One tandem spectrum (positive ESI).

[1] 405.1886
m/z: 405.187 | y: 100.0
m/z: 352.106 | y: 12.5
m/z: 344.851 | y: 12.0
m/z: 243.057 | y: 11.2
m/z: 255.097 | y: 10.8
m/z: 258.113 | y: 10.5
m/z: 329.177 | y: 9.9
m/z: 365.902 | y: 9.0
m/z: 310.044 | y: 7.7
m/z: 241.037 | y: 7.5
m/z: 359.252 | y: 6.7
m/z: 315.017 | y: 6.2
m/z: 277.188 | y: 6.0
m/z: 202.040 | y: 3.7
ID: The ion is C17H34KO8+. This ion alone may not settle the call. Retention 3.5 min.

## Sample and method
Organism listed for the study: Homo sapiens
MS platform: maXis
Sample metadata: material: personal beauty product; method: UPLC-Q-TOF maXis positive mode
Data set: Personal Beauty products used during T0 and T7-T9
